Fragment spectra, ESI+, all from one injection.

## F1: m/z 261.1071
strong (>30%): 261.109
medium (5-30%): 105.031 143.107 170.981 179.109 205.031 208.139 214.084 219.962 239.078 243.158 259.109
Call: Ion formula probably C13H18NaO4+. Another ion of the same compound would help confirm this. tR 1 s.

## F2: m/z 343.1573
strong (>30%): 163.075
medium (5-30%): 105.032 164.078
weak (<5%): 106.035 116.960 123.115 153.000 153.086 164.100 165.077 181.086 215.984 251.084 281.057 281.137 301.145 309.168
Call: Likely Di(propylene glycol) dibenzoate, CC(COCC(C)OC(=O)c1ccccc1)OC(=O)c1ccccc1 or a close isomer (C20H22O5, [M+H]+). Class: Benzene and substituted derivatives. Confidence 0.83. tR 2 s.
Candidates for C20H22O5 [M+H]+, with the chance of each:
- Di(propylene glycol) dibenzoate, CC(COCC(C)OC(=O)c1ccccc1)OC(=O)c1ccccc1, p=30%
- 2-(2-benzoyloxypropoxy)propyl benzoate, CC(COC(=O)c1ccccc1)OCC(C)OC(=O)c1ccccc1, p=11%
- 3-(3-benzoyloxypropoxy)propyl benzoate, O=C(OCCCOCCCOC(=O)c1ccccc1)c1ccccc1, p=10%
- 2-(1-benzoyloxypropan-2-yloxy)propyl benzoate, CC(COC(=O)c1ccccc1)OC(C)COC(=O)c1ccccc1, p=9%
- not listed, p=40%
Peaks:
- m/z 163.075 C10H11O2+
- m/z 105.032 C7H5O+

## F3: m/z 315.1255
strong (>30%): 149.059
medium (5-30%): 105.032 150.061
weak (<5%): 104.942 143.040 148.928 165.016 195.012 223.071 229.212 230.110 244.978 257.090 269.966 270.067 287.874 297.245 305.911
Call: Likely Diethylene glycol dibenzoate, O=C(OCCOCCOC(=O)c1ccccc1)c1ccccc1 (C18H18O5, [M+H]+). Confidence 0.87. tR 5 s.
Candidates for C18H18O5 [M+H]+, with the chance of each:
- Diethylene glycol dibenzoate, O=C(OCCOCCOC(=O)c1ccccc1)c1ccccc1, p=87%
- not listed, p=13%
Peaks:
- m/z 149.059 C9H9O2+
- m/z 105.032 C7H5O+ benzoyl

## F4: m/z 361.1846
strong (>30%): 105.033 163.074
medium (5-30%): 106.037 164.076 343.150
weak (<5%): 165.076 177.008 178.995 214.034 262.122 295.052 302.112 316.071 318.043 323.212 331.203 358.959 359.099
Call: [M+NH4]+ of C20H22O5; a weak lead is Di(propylene glycol) dibenzoate, CC(COCC(C)OC(=O)c1ccccc1)OC(=O)c1ccccc1 or something close to it. The selected precursor is its M+1 isotope peak. Confidence 0.51. tR 7 s.

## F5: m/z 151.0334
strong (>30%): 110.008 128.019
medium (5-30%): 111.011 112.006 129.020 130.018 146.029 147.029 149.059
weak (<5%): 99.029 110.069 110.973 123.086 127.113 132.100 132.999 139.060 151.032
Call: Probably not a sample metabolite as such: magnesium adduct ion, MgC5H7N2O2+. Confidence 0.56. tR 12 s.

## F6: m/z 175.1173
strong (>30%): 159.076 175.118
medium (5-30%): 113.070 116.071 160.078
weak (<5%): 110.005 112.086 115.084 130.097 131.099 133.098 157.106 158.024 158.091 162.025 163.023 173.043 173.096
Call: Ion formula probably C6H15N4O2+. A better scan would help confirm this. tR 14 s.

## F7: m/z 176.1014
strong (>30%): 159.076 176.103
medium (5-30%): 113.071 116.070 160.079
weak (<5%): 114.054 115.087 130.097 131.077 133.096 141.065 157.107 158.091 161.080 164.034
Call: Likely Citrulline, NC(=O)NCCCC(N)C(=O)O (C6H13N3O3, [M+H]+). Class: Carboxylic acids and derivatives. Confidence 0.90. tR 17 s.
Candidates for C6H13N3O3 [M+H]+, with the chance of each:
- Citrulline, NC(=O)NCCCC(N)C(=O)O, p=90%
- not listed, p=10%
Peaks:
- m/z 176.103 C6H14N3O3+ (precursor)
- m/z 159.076 C6H11N2O3+ loss of NH3
- m/z 130.097 C5H12N3O+ loss of CH2O2
- m/z 116.070 C5H10NO2+ loss of CH4N2O
- m/z 113.071 C5H9N2O+ loss of CH5NO2

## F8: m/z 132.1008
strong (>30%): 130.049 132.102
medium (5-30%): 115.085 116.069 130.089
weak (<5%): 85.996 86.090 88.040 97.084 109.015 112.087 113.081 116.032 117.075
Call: Ion formula C6H14NO2+; adduct and structure open. A better scan would help confirm this. tR 18 s.

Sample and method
Sample origin: Homo sapiens
Instrument: maXis
Preparation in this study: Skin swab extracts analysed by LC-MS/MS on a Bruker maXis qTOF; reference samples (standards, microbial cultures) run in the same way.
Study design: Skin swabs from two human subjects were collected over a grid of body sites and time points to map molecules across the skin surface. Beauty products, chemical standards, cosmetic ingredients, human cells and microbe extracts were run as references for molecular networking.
Material: skin swab
Title: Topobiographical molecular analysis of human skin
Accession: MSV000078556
